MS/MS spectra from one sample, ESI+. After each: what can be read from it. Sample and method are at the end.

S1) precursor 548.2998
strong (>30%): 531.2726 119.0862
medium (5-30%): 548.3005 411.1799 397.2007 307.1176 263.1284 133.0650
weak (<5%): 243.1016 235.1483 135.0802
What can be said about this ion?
Likely formula C33H38O6 ([M+NH4]+, ion C33H42NO6+). (p = 0.90). Observed at 130 s.
Peak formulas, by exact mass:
- 548.3005 = C33H42NO6+ (precursor)
- 531.2726 = C33H39O6+ loss of NH3
- 411.1799 = C24H27O6+ loss of C9H15N
- 397.2007 = C24H29O5+ loss of C9H13NO
- 307.1176 = C16H19O6+
- 263.1284 = C15H19O4+
- 235.1483 = C18H19+
- 133.0650 = C9H9O+
- 119.0862 = C9H11+

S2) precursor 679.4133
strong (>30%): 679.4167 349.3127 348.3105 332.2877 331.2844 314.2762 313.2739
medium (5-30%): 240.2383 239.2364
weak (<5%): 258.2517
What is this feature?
Tentatively CC(C)(C)c1cc(CCC(=O)OCC(CO)(CO)COC(=O)CCc2cc(C(C)(C)C)c(O)c(C(C)(C)C)c2)cc(C(C)(C)C)c1O (C39H60O8, [M+Na]+). Another ion of the same compound would help confirm this. (p = 0.68). Observed at 164 s.
Peak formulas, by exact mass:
- 679.4167 = C39H60NaO8+ (precursor)
- 349.3127 = C23H41O2+
- 331.2844 = C19H39O4+
- 313.2739 = C19H37O3+
- 239.2364 = C16H31O+

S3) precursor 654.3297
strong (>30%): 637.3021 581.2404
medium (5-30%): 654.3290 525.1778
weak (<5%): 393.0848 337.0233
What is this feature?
Best ion formula, uncertain: C33H54NO8P2+. (p = 0.51). Observed at 169 s.
Ranked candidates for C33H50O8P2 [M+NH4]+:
- CC(C)(C)c1ccc(OP2(=O)OCC3(CO2)COP(=O)(Oc2ccc(C(C)(C)C)cc2C(C)(C)C)OC3)c(C(C)(C)C)c1 (38%)
- other (62%)
Peak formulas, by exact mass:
- 654.3290 = C33H54NO8P2+ (precursor)
- 637.3021 = C33H51O8P2+ loss of NH3
- 581.2404 = C29H43O8P2+ loss of C4H11N
- 525.1778 = C25H35O8P2+ loss of C8H19N

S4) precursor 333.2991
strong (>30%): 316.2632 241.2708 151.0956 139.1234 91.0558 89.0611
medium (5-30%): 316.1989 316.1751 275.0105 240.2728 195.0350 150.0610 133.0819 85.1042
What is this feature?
Tentatively 2-[2-(2-tridecoxyethoxy)ethoxy]ethanol, CCCCCCCCCCCCCOCCOCCOCCO or a related isomer (C19H40O4, [M+H]+). Observed at 140 s.

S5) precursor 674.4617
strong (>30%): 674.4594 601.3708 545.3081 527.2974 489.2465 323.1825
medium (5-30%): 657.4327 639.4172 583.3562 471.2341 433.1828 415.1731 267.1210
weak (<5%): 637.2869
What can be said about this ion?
Likely CC(C)(C)c1cc(CCC(=O)OCC(CO)(CO)COC(=O)CCc2cc(C(C)(C)C)c(O)c(C(C)(C)C)c2)cc(C(C)(C)C)c1O (C39H60O8, [M+NH4]+). Class: Benzene and substituted derivatives. (p = 0.71). Observed at 164 s.
Ranked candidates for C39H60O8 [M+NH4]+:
- CC(C)(C)c1cc(CCC(=O)OCC(CO)(CO)COC(=O)CCc2cc(C(C)(C)C)c(O)c(C(C)(C)C)c2)cc(C(C)(C)C)c1O (71%)
- other (29%)
Peak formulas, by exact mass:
- 674.4594 = C39H64NO8+ (precursor)
- 657.4327 = C39H61O8+ loss of NH3
- 601.3708 = C35H53O8+ loss of C4H11N
- 545.3081 = C31H45O8+ loss of C8H19N
- 489.2465 = C27H37O8+ loss of C12H27N
- 433.1828 = C23H29O8+
- 323.1825 = C18H27O5+
- 267.1210 = C14H19O5+

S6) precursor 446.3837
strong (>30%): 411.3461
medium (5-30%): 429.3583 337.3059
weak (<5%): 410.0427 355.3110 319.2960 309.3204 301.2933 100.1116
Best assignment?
Likely formula C25H48O5 ([M+NH4]+, ion C25H52NO5+). (p = 0.98). Observed at 166 s.
Peak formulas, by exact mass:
- 429.3583 = C25H49O5+ loss of NH3
- 411.3461 = C25H47O4+ loss of H2O + NH3

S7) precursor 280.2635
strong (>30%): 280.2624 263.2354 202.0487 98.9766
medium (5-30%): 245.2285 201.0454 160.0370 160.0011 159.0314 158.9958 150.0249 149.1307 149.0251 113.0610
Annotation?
Best ion formula, uncertain: C18H34NO+. Observed at 129 s.

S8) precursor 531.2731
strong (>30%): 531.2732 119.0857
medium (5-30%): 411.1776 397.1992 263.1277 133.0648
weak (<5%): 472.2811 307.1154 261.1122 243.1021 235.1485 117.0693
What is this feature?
Best ion formula, uncertain: C33H39O6+. Another ion of the same compound would help confirm this. (p = 0.85). Observed at 133 s.
Peak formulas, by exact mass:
- 531.2732 = C33H39O6+ (precursor)
- 411.1776 = C24H27O6+ loss of C9H12
- 397.1992 = C24H29O5+ loss of C9H10O
- 307.1154 = C16H19O6+
- 263.1277 = C15H19O4+
- 133.0648 = C9H9O+
- 119.0857 = C9H11+

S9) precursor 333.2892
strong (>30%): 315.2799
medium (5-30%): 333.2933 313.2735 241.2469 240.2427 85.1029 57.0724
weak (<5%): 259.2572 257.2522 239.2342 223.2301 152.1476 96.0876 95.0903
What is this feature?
Mass differences fit H2O to 315.2799. Candidate ion formulas, none certain: C21H37N2O+ (29% of fragment height). The first would be C21H36N2O as [M+H]+. Observed at 168 s.

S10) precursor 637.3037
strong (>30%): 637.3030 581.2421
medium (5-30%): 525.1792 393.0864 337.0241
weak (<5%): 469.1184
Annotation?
Best ion formula, uncertain: C33H51O8P2+. Another ion of the same compound would help confirm this. (p = 0.75). Observed at 161 s.
Peak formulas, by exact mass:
- 637.3030 = C33H51O8P2+ (precursor)
- 581.2421 = C29H43O8P2+ loss of C4H8
- 525.1792 = C25H35O8P2+ loss of C8H16
- 469.1184 = C21H27O8P2+ loss of C12H24
- 393.0864 = C15H23O8P2+

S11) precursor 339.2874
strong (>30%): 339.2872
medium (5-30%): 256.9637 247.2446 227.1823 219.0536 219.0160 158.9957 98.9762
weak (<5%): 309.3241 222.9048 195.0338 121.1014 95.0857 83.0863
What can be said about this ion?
Best ion formula, uncertain: C21H39O3+. This scan alone may not settle the call. Observed at 178 s.

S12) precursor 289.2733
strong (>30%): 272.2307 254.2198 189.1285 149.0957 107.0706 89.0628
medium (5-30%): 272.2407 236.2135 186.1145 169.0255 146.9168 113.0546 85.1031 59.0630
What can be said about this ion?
Best ion formula, uncertain: C17H37O3+. This scan alone may not settle the call. Observed at 146 s.

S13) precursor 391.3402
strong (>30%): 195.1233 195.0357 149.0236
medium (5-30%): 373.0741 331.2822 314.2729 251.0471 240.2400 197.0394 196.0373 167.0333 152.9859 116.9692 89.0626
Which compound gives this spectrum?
Best ion formula, uncertain: C22H47O5+. Observed at 163 s.

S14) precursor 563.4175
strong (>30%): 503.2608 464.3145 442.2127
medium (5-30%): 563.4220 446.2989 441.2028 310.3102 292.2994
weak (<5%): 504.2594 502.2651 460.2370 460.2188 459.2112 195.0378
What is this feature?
Tentatively the lipid SM 24:1;O2 (C29H59N2O6P, [M+H]+). (p = 0.67). Observed at 138 s.
Peak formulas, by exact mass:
- 563.4220 = C29H60N2O6P+ (precursor)
- 464.3145 = C23H47NO6P+ loss of C6H13N
- 310.3102 = C20H40NO+
- 292.2994 = C20H38N+

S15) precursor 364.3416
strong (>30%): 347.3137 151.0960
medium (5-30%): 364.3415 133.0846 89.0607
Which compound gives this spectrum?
Likely 2-[2-(2-tetradecoxyethoxy)ethoxy]ethanol, CCCCCCCCCCCCCCOCCOCCOCCO or a close isomer (C20H42O4, [M+NH4]+). Class: Organooxygen compounds. (p = 0.72). Observed at 165 s.
Ranked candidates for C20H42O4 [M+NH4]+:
- 2-[2-(2-tetradecoxyethoxy)ethoxy]ethanol, CCCCCCCCCCCCCCOCCOCCOCCO (72%)
- other (28%)
Peak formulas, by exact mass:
- 364.3415 = C20H46NO4+ (precursor)
- 347.3137 = C20H43O4+ loss of NH3
- 151.0960 = C6H15O4+

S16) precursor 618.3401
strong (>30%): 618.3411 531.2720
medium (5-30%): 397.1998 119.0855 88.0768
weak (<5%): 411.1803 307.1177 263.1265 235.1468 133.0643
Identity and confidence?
Fragments with one fitting formula: 119.0855 C9H11+, 88.0768 C4H10NO+. Candidate ion formulas, none certain: C37H48NO7+ (97% of fragment height); C30H53NO10P+ (97% of fragment height). Observed at 131 s.

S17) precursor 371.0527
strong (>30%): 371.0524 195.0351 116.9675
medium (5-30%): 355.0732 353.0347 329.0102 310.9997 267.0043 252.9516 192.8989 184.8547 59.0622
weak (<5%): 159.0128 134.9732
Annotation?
Likely metal adduct ion. (p = 0.78). Observed at 178 s.

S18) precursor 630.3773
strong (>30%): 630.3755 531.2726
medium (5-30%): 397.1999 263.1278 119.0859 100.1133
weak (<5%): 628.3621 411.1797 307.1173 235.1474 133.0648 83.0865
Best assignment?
Fragments with one fitting formula: 119.0859 C9H11+, 100.1133 C6H14N+. Candidate ion formulas, none certain: C39H52NO6+ (98% of fragment height). Observed at 128 s.

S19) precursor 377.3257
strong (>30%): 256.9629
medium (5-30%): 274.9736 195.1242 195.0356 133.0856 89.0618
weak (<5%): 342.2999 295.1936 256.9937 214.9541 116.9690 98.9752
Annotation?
Best ion formula, uncertain: C21H45O5+. Some main peaks are unassigned, so the spectrum may be mixed. Observed at 132 s.

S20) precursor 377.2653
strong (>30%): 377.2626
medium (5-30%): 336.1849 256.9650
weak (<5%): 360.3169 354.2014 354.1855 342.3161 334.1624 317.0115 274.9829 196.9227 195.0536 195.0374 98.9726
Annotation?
Best ion formula, uncertain: C21H38NaO4+. Another ion of the same compound would help confirm this. Observed at 153 s.

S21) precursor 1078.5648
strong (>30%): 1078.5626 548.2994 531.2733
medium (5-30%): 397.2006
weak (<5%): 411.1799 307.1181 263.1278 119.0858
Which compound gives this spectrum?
Best ion formula, uncertain: C66H80NO12+. Another ion of the same compound would help confirm this. Some main peaks are unassigned, so the spectrum may be mixed. Observed at 134 s.

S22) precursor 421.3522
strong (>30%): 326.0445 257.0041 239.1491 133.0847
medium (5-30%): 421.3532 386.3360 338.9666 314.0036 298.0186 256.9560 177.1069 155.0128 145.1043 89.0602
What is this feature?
Composition C23H49O6+; not identified further. Another ion of the same compound would help confirm this. Observed at 130 s.

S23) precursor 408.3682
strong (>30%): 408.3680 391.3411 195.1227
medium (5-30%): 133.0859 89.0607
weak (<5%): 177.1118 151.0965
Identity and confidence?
Tentatively 2-[2-[2-(2-tetradecoxyethoxy)ethoxy]ethoxy]ethanol, CCCCCCCCCCCCCCOCCOCCOCCOCCO or a related isomer (C22H46O5, [M+NH4]+). (p = 0.51). Observed at 163 s.
Ranked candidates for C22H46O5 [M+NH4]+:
- 2-[2-[2-(2-tetradecoxyethoxy)ethoxy]ethoxy]ethanol, CCCCCCCCCCCCCCOCCOCCOCCOCCO (51%)
- other (49%)
Peak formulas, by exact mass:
- 408.3680 = C22H50NO5+ (precursor)
- 391.3411 = C22H47O5+ loss of NH3
- 195.1227 = C8H19O5+
- 151.0965 = C6H15O4+

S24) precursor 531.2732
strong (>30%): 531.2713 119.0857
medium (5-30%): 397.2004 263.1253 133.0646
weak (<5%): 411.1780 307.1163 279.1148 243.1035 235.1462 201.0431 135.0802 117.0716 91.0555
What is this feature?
Best ion formula, uncertain: C33H39O6+. Another ion of the same compound would help confirm this. (p = 0.82). Observed at 164 s.
Peak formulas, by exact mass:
- 531.2713 = C33H39O6+ (precursor)
- 411.1780 = C24H27O6+ loss of C9H12
- 397.2004 = C24H29O5+ loss of C9H10O
- 307.1163 = C16H19O6+
- 279.1148 = C22H15+
- 235.1462 = C18H19+
- 135.0802 = C9H11O+
- 133.0646 = C9H9O+
- 119.0857 = C9H11+

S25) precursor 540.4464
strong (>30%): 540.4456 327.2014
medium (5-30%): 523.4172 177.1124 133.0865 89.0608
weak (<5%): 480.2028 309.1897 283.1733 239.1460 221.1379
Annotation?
Likely formula C28H58O8 ([M+NH4]+, ion C28H62NO8+). (p = 0.87). Observed at 151 s.
Ranked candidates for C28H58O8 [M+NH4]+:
- CCCCCCCCCCCCCCOCCOCCOCCOCCOCCOCCOCCO (26%)
- CCCCCCCCCCCCC(C)OCCOCCOCCOCCOCCOCCOCCO (in silico) (6%)
- other (68%)
Peak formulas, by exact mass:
- 540.4456 = C28H62NO8+ (precursor)
- 523.4172 = C28H59O8+ loss of NH3
- 327.2014 = C14H31O8+

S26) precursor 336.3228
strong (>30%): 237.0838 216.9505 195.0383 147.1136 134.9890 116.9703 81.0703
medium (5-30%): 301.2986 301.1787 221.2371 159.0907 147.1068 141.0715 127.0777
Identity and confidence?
Fragments with one fitting formula: 81.0703 C6H9+. Observed at 160 s.

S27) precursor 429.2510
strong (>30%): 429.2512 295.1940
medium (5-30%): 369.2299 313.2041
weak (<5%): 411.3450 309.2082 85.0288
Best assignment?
Mass differences fit C2H4O2 to 369.2299. Candidate ion formulas, none certain: C28H33N2O2+ (89% of fragment height). Observed at 166 s.

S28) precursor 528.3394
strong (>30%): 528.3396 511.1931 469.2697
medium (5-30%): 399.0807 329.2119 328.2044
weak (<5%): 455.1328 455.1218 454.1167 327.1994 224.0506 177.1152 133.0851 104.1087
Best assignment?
Best ion formula, uncertain: C26H52NNaO6P+. (p = 0.89). Observed at 130 s.
Peak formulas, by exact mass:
- 528.3396 = C26H52NNaO6P+ (precursor)
- 469.2697 = C23H43NaO6P+ loss of C3H9N
- 328.2044 = C17H31NO3P+

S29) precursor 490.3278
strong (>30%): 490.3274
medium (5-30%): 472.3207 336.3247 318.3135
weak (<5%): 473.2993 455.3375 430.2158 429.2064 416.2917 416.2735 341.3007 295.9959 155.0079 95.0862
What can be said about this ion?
Mass differences fit H2O to 472.3207. Candidate ion formulas, none certain: C27H44N3O5+ (77% of fragment height); C24H48N3O5S+ (78% of fragment height). The first would be C27H43N3O5 as [M+H]+. If C27H44N3O5+: assigned ions: 473.2993 C27H41N2O5+, 472.3207 C27H42N3O4+, 416.2917 C24H38N3O3+, 155.0079 C5H3N2O4+, 95.0862 C7H11+. Observed at 148 s.

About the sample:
Source: Mus musculus
Study design: Male mice of three strains (BKS, BL6, BTBR) with wild-type or db/+ or ob/+ genotypes were fed a control diet or a 54% lard high-fat diet for about 32 weeks. Lipidomics of sciatic nerve was used to find lipid changes linked to diet-induced peripheral neuropathy.
Sample: strain: BTBR; time: 36 weeks of age; treatment: control diet; genotype: wild type; method: QTOF positive mode; material: sciatic nerve
Title: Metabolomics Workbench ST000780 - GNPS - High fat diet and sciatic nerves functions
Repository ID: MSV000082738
